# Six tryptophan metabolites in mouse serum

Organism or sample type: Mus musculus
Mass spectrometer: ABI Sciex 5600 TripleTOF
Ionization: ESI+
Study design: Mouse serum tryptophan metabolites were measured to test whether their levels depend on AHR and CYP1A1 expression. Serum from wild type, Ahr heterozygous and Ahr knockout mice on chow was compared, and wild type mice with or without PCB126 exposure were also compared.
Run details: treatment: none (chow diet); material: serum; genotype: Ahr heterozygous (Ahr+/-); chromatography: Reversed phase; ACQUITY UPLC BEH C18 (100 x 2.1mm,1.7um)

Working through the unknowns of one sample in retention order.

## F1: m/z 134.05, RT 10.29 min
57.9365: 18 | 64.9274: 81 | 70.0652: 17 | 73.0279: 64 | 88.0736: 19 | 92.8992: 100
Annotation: Reads as inorganic or metal-containing ion. A better scan would help confirm this. Estimated probability 0.78.

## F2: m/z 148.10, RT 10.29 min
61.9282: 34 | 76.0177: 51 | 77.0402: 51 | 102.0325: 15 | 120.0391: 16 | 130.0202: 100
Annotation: Reads as inorganic or metal-containing ion. A better scan would help confirm this. Estimated probability 0.78.

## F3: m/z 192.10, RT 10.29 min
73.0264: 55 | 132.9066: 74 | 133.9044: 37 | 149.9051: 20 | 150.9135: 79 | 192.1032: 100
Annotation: Reads as inorganic or metal-containing ion. A better scan would help confirm this. Estimated probability 0.78. The spectrum may be mixed.

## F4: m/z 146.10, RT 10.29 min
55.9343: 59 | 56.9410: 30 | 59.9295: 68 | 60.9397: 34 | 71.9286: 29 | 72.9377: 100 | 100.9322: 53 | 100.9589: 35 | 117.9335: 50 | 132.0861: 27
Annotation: Reads as inorganic or metal-containing ion. Estimated probability 0.80.

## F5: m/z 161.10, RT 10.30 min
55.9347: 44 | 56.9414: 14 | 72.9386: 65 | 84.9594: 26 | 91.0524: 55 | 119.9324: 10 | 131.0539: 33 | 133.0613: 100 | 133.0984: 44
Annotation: Reads as inorganic or metal-containing ion. A better scan would help confirm this. Estimated probability 0.78.

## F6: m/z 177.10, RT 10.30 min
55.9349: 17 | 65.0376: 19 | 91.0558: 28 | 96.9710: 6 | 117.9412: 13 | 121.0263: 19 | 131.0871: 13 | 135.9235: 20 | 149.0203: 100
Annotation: Reads as inorganic or metal-containing ion. A better scan would help confirm this. Estimated probability 0.78.

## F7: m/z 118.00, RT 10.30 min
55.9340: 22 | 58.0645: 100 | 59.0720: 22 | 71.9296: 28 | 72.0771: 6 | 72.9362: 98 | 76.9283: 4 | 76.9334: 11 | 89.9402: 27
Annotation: Reads as inorganic or metal-containing ion. Estimated probability 0.80.

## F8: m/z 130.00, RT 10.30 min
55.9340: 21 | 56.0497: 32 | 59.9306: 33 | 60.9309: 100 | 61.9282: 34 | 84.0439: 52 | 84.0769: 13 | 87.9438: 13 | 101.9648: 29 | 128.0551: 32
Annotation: Reads as inorganic or metal-containing ion. A better scan would help confirm this. Estimated probability 0.78.

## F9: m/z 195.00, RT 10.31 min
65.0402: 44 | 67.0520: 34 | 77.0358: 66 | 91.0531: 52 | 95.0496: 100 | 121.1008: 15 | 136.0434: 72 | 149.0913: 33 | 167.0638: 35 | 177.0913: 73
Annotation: No annotation.

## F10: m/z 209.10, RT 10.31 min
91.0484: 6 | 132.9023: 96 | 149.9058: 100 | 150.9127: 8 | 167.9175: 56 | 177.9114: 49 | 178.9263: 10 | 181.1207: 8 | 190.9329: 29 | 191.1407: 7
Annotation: Reads as inorganic or metal-containing ion. Estimated probability 0.80.

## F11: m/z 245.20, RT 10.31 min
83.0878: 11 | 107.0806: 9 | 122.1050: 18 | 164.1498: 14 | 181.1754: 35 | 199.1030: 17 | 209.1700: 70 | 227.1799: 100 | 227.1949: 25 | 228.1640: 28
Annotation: Reads as inorganic or metal-containing ion. A better scan would help confirm this. Estimated probability 0.78.

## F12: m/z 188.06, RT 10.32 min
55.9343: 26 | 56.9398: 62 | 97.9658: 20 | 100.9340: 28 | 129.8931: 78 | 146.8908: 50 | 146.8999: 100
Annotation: Reads as inorganic or metal-containing ion. Estimated probability 0.80.

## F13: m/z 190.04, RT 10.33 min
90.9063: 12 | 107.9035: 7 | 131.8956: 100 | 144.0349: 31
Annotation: Reads as inorganic or metal-containing ion. A better scan would help confirm this. Estimated probability 0.78.

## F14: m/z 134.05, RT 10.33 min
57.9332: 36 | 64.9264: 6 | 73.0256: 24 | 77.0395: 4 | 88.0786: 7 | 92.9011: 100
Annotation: Reads as inorganic or metal-containing ion. A better scan would help confirm this. Estimated probability 0.78.

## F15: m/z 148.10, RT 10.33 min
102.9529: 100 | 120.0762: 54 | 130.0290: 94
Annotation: Reads as inorganic or metal-containing ion. A better scan would help confirm this. Estimated probability 0.78.

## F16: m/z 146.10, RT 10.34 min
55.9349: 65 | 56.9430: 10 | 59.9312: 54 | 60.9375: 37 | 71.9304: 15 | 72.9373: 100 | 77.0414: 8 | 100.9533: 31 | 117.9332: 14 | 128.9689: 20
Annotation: Reads as inorganic or metal-containing ion. Estimated probability 0.80.

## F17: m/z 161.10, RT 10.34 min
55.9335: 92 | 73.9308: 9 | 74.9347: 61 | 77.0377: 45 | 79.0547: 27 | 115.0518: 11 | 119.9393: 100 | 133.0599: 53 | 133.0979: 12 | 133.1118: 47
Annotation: Reads as inorganic or metal-containing ion. A better scan would help confirm this. Estimated probability 0.78.

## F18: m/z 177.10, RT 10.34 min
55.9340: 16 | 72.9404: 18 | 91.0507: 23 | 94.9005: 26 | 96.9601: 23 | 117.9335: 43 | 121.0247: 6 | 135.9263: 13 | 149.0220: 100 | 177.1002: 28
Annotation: Reads as inorganic or metal-containing ion. A better scan would help confirm this. Estimated probability 0.78.

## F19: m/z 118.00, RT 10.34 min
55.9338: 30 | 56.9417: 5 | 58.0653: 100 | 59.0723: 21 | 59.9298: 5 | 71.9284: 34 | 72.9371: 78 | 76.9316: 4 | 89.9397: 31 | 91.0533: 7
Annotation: Reads as inorganic or metal-containing ion. Estimated probability 0.80.

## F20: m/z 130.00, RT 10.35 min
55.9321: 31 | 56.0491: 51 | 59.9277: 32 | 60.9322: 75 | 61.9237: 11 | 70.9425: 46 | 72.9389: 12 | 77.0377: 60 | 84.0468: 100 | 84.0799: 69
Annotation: Reads as inorganic or metal-containing ion. A better scan would help confirm this. Estimated probability 0.78.

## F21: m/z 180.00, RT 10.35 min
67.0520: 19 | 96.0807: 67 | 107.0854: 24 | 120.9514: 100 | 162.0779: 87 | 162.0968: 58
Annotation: Reads as inorganic or metal-containing ion. A better scan would help confirm this. Estimated probability 0.78.

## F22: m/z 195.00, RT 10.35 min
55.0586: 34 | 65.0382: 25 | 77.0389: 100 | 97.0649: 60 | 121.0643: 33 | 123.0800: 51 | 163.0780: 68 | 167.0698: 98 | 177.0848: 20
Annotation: Unknown.

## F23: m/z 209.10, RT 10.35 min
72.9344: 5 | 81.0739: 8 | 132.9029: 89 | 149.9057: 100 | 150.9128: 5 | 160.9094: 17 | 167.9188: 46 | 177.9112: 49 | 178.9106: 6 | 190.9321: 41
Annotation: Reads as inorganic or metal-containing ion. Estimated probability 0.80.

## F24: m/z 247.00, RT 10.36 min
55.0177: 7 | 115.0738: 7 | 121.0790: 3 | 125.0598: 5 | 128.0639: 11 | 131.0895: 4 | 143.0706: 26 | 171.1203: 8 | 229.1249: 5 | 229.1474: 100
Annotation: Low-mass fragments fit 55.0177 C3H3O+.

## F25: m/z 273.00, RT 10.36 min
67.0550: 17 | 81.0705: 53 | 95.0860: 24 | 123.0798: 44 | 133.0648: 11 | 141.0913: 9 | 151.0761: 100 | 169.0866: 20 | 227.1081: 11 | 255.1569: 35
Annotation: Reads as inorganic or metal-containing ion. A better scan would help confirm this. Estimated probability 0.78.

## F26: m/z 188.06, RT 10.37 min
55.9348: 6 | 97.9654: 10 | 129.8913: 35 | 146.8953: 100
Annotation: Reads as inorganic or metal-containing ion. A better scan would help confirm this. Estimated probability 0.78.

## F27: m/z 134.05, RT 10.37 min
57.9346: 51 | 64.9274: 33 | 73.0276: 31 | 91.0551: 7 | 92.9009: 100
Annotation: Reads as inorganic or metal-containing ion. A better scan would help confirm this. Estimated probability 0.78.

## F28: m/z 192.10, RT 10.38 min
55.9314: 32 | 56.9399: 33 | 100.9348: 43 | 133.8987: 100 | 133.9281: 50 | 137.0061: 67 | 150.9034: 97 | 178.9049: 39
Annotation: Reads as inorganic or metal-containing ion. A better scan would help confirm this. Estimated probability 0.78.

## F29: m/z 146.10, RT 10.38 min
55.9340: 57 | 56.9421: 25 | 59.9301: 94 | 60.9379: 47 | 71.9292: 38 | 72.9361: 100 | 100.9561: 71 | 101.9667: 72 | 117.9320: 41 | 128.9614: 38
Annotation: Reads as inorganic or metal-containing ion. Estimated probability 0.80.

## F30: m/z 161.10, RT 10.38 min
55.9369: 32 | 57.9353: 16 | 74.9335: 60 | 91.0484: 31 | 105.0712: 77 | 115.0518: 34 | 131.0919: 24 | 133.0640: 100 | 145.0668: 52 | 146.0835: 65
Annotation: Reads as inorganic or metal-containing ion. A better scan would help confirm this. Estimated probability 0.78.

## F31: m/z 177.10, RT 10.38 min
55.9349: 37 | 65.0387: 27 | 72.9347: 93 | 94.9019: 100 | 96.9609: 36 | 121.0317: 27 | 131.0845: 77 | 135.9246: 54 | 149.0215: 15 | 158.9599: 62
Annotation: Reads as inorganic or metal-containing ion. A better scan would help confirm this. Estimated probability 0.78.

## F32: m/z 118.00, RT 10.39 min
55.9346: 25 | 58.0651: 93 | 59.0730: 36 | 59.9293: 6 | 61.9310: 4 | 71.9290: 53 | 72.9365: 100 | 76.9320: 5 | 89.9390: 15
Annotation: Reads as inorganic or metal-containing ion. Estimated probability 0.80.

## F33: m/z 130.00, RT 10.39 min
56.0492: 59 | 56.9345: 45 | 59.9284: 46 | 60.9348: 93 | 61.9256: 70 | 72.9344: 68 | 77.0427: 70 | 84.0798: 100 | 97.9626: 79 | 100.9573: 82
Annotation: Reads as inorganic or metal-containing ion. Estimated probability 0.80.

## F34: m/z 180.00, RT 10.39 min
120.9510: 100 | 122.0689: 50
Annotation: Reads as inorganic or metal-containing ion. A better scan would help confirm this. Estimated probability 0.78.
